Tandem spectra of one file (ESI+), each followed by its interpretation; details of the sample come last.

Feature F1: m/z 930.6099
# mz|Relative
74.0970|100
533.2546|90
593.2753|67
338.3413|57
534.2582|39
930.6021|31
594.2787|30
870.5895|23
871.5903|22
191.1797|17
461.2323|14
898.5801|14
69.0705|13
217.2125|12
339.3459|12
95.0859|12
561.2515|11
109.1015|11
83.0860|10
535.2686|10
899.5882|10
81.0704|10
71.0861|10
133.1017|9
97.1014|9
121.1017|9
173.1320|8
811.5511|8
Precursor loses C2H4O2 to 870.5895. Fragments with one fitting formula: 109.1015 C8H13+, 97.1014 C7H13+, 95.0859 C7H11+, 83.0860 C6H11+, 81.0704 C6H9+, 74.0970 C4H12N+, 71.0861 C5H11+. Eluted at 737 s.

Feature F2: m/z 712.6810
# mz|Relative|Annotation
74.0970|100|C4H12N+
60.0451|76|C2H6NO+
296.2944|31|C19H38NO+
57.0705|27|C4H9+
95.0859|25|C7H11+
81.0704|20|C6H9+
109.1013|17|C8H13+
278.2838|16|C19H36N+
216.8770|15|
69.0705|14|C5H9+
97.1015|14|C7H13+
269.2259|13|
83.0861|13|C6H11+
535.5243|13|
173.1324|12|C13H17+
121.1013|11|
93.0702|11|C7H9+
71.0861|11|C5H11+
191.1793|10|C14H23+
123.1171|10|C9H15+
694.6714|10|C44H88NO4+ (loss of H2O)
135.1164|10|C10H15+
314.3044|9|
107.0857|9|C8H11+
67.0549|9|C5H7+
187.1478|9|C14H19+
147.1170|7|C11H15+
159.1165|7|C12H15+
Probably Cer 44:0;O4, C44H89NO5, as [M+H]+. (p = 0.88). Eluted at 737 s.

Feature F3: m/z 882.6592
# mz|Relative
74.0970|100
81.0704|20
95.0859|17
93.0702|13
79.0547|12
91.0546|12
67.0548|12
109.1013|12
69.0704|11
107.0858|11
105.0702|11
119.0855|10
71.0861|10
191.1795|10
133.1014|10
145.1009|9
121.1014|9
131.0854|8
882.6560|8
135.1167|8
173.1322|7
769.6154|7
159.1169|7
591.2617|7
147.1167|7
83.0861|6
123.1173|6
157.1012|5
Fragments with one fitting formula: 159.1169 C12H15+, 157.1012 C12H13+, 147.1167 C11H15+, 135.1167 C10H15+, 131.0854 C10H11+, 123.1173 C9H15+, 119.0855 C9H11+, 109.1013 C8H13+, 107.0858 C8H11+, 105.0702 C8H9+, 95.0859 C7H11+, 93.0702 C7H9+, 91.0546 C7H7+, 83.0861 C6H11+, 81.0704 C6H9+, 79.0547 C6H7+, 74.0970 C4H12N+, 71.0861 C5H11+, 69.0704 C5H9+, 67.0548 C5H7+. Eluted at 738 s.

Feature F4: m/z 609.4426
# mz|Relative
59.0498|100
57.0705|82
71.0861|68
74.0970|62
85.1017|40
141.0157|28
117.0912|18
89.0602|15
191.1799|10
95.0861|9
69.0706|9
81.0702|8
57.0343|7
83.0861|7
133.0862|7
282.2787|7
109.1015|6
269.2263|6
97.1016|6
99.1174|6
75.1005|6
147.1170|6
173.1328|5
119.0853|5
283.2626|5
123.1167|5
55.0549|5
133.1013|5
Fragments with one fitting formula: 173.1328 C13H17+, 147.1170 C11H15+, 119.0853 C9H11+, 117.0912 C6H13O2+, 109.1015 C8H13+, 99.1174 C7H15+, 97.1016 C7H13+, 95.0861 C7H11+, 89.0602 C4H9O2+, 85.1017 C6H13+, 83.0861 C6H11+, 81.0702 C6H9+, 74.0970 C4H12N+, 71.0861 C5H11+. Eluted at 739 s.

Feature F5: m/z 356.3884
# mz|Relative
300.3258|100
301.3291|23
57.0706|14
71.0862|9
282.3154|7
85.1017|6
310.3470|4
Precursor loses C4H8 to 300.3258. Formula candidates: C23H50NO+ (score 0.87, explains 51%). The first would be C23H49NO as [M+H]+. If C23H50NO+: main product ions: 310.3470 C21H44N+, 300.3258 C19H42NO+, 282.3154 C19H40N+, 85.1017 C6H13+, 71.0862 C5H11+, 57.0706 C4H9+. Eluted at 740 s.

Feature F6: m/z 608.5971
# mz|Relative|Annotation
74.0970|100|C4H12N+
57.0705|41|C4H9+
59.0498|36|C3H7O+
71.0861|25|C5H11+
85.1017|16|C6H13+
141.0158|14|
191.1798|10|C14H23+
95.0859|8|C7H11+
117.0912|7|C6H13O2+
267.2096|7|
75.1003|6|
81.0704|5|C6H9+
69.0704|5|C5H9+
97.1014|4|C7H13+
83.0856|4|C6H11+
123.1165|4|C9H15+
Best ion formula, uncertain: C39H78NO3+. The call may need more than this one scan. (p = 0.69). Eluted at 740 s.

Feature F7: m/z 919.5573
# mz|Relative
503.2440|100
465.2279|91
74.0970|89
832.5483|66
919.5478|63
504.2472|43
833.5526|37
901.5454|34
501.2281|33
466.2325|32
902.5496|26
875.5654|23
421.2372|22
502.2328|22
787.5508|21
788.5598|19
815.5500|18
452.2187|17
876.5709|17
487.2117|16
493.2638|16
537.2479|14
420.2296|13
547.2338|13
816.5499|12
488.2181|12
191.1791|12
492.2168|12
Fragments with one fitting formula: 74.0970 C4H12N+. Eluted at 740 s.

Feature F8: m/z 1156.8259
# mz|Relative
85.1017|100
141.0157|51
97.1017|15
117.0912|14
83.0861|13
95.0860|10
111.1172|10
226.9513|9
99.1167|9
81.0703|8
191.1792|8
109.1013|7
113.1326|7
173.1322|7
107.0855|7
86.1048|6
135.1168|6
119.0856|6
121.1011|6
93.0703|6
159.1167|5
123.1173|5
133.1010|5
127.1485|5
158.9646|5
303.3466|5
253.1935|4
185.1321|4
Fragments with one fitting formula: 159.1167 C12H15+, 135.1168 C10H15+, 123.1173 C9H15+, 119.0856 C9H11+, 117.0912 C6H13O2+, 113.1326 C8H17+, 111.1172 C8H15+, 109.1013 C8H13+, 107.0855 C8H11+, 99.1167 C7H15+, 97.1017 C7H13+, 95.0860 C7H11+, 93.0703 C7H9+, 85.1017 C6H13+, 83.0861 C6H11+, 81.0703 C6H9+. Eluted at 741 s.

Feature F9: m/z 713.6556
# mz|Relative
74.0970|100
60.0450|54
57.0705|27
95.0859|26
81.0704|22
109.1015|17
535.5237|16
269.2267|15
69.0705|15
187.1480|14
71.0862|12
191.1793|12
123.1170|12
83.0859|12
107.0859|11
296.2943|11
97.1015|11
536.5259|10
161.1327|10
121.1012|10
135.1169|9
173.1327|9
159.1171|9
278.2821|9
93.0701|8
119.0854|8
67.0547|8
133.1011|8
Fragments with one fitting formula: 173.1327 C13H17+, 161.1327 C12H17+, 159.1171 C12H15+, 135.1169 C10H15+, 123.1170 C9H15+, 119.0854 C9H11+, 109.1015 C8H13+, 107.0859 C8H11+, 97.1015 C7H13+, 95.0859 C7H11+, 93.0701 C7H9+, 83.0859 C6H11+, 81.0704 C6H9+, 74.0970 C4H12N+, 67.0547 C5H7+. Eluted at 742 s.

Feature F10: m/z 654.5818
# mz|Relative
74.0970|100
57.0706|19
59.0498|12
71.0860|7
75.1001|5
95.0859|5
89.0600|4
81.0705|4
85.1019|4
Formula candidates: C43H76NO3+ (score 0.60, explains 58%). If C43H76NO3+: fragment formulas: 95.0859 C7H11+, 85.1019 C6H13+, 81.0705 C6H9+, 74.0970 C4H12N+, 71.0860 C5H11+, 59.0498 C3H7O+, 57.0706 C4H9+. Eluted at 742 s.

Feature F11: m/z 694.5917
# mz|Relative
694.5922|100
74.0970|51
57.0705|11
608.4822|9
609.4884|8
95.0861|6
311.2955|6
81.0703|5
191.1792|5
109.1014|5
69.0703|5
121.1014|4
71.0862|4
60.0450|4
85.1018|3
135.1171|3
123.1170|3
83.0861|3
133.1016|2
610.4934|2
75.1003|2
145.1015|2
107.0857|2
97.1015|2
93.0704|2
Fragments with one fitting formula: 135.1171 C10H15+, 123.1170 C9H15+, 109.1014 C8H13+, 95.0861 C7H11+, 85.1018 C6H13+, 83.0861 C6H11+, 81.0703 C6H9+, 74.0970 C4H12N+, 69.0703 C5H9+. Formula candidates: C49H76NO+ (score 0.32, explains 68%). Eluted at 743 s.

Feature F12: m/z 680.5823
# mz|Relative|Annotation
74.0970|100|
57.0705|28|C4H9+
60.0450|22|
59.0498|21|C3H7O+
71.0861|15|C5H11+
85.1017|8|C6H13+
296.2942|8|
278.2847|7|C19H36N+
95.0860|7|C7H11+
664.6598|6|
69.0705|6|C5H9+
216.8345|6|
81.0704|5|C6H9+
314.3045|5|
117.0912|5|C6H13O2+
83.0860|4|C6H11+
Best ion formula, uncertain: C41H78NO6+. (p = 0.54). Eluted at 743 s.

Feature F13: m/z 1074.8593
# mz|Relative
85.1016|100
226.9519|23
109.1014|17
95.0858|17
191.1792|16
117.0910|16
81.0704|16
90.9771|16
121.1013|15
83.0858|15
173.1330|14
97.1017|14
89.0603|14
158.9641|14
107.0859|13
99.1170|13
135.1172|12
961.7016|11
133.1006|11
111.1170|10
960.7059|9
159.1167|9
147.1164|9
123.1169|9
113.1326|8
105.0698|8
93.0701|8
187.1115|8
Fragments with one fitting formula: 173.1330 C13H17+, 159.1167 C12H15+, 135.1172 C10H15+, 123.1169 C9H15+, 117.0910 C6H13O2+, 113.1326 C8H17+, 111.1170 C8H15+, 109.1014 C8H13+, 107.0859 C8H11+, 105.0698 C8H9+, 99.1170 C7H15+, 97.1017 C7H13+, 95.0858 C7H11+, 93.0701 C7H9+, 89.0603 C4H9O2+, 85.1016 C6H13+, 83.0858 C6H11+, 81.0704 C6H9+. Eluted at 744 s.

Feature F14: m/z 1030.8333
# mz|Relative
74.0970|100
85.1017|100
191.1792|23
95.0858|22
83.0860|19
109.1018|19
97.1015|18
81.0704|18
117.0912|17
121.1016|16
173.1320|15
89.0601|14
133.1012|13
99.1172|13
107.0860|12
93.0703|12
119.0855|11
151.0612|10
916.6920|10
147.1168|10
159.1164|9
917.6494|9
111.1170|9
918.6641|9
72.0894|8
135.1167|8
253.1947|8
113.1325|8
Fragments with one fitting formula: 147.1168 C11H15+, 135.1167 C10H15+, 119.0855 C9H11+, 117.0912 C6H13O2+, 113.1325 C8H17+, 111.1170 C8H15+, 109.1018 C8H13+, 107.0860 C8H11+, 99.1172 C7H15+, 97.1015 C7H13+, 95.0858 C7H11+, 93.0703 C7H9+, 89.0601 C4H9O2+, 85.1017 C6H13+, 83.0860 C6H11+, 81.0704 C6H9+, 74.0970 C4H12N+. Eluted at 746 s.

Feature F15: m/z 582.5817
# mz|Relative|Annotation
74.0970|100|
89.0602|31|
57.0705|16|C4H9+
133.0860|16|
217.0443|8|
95.0860|6|C7H11+
81.0705|6|C6H9+
109.1016|5|C8H13+
173.1329|5|C13H17+
133.1012|5|
267.2106|5|
71.0862|4|C5H11+
121.1013|4|
269.2262|4|
75.1004|4|
Best ion formula, uncertain: C37H76NO3+. The call may need more than this one scan. (p = 0.63). Eluted at 747 s.

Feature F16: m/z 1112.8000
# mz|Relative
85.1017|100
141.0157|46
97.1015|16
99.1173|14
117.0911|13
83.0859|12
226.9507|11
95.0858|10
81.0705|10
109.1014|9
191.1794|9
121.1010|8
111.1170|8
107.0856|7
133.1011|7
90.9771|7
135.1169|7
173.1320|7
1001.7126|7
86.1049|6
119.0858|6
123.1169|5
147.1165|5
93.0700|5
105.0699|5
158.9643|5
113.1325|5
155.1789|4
Fragments with one fitting formula: 135.1169 C10H15+, 123.1169 C9H15+, 119.0858 C9H11+, 117.0911 C6H13O2+, 111.1170 C8H15+, 109.1014 C8H13+, 107.0856 C8H11+, 105.0699 C8H9+, 99.1173 C7H15+, 97.1015 C7H13+, 95.0858 C7H11+, 93.0700 C7H9+, 85.1017 C6H13+, 83.0859 C6H11+, 81.0705 C6H9+. Eluted at 748 s.

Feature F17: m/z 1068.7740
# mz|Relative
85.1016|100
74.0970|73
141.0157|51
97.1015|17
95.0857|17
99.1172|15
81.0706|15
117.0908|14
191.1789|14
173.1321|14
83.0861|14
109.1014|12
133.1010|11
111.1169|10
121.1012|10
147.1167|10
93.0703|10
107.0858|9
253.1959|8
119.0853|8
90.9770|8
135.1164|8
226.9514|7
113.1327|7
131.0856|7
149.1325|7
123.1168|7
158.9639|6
Fragments with one fitting formula: 149.1325 C11H17+, 147.1167 C11H15+, 131.0856 C10H11+, 123.1168 C9H15+, 117.0908 C6H13O2+, 113.1327 C8H17+, 111.1169 C8H15+, 109.1014 C8H13+, 107.0858 C8H11+, 99.1172 C7H15+, 97.1015 C7H13+, 95.0857 C7H11+, 93.0703 C7H9+, 85.1016 C6H13+, 83.0861 C6H11+, 74.0970 C4H12N+. Eluted at 749 s.

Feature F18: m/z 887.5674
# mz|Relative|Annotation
887.5659|100|C55H75N4O6+ (precursor)
533.2540|34|C30H35N3O6+•
827.5463|28|C53H71N4O4+ (loss of C2H4O2)
459.2157|25|C27H29N3O4+•
593.2748|24|
460.2225|22|
461.2297|20|
828.5493|19|
74.0970|17|C4H12N+
473.2337|17|
575.2648|15|C35H35N4O4+
534.2573|15|
487.2499|10|
594.2786|10|
515.2432|9|C32H35O6+
474.2389|9|C28H32N3O4+
517.2588|7|C32H37O6+
462.2347|7|
505.2189|6|
535.2666|6|
547.2692|6|C31H37N3O6+•
447.2142|6|
576.2680|6|
829.5500|5|
488.2552|5|
592.2675|5|C35H36N4O5+•
433.2430|5|
809.5343|4|C50H71N3O6+•
Best ion formula, uncertain: C55H75N4O6+. (p = 0.69). Eluted at 751 s.

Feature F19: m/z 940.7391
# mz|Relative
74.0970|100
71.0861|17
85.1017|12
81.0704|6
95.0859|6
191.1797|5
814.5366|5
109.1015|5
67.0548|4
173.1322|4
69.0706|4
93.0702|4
Fragments with one fitting formula: 95.0859 C7H11+, 85.1017 C6H13+, 81.0704 C6H9+, 74.0970 C4H12N+, 71.0861 C5H11+. Eluted at 752 s.

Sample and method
Source given for the study: environmental samples
Instrument: Q Exactive HF
Preparation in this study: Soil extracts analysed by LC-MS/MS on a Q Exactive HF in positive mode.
Material: forest soil
Method: positive mode LC-MS/MS, Q Exactive HF
Setting: forest
Title: Tuebingen Forest Soil Meta-Metabolome
Keywords: Soil, Meta-Metabolome
MassIVE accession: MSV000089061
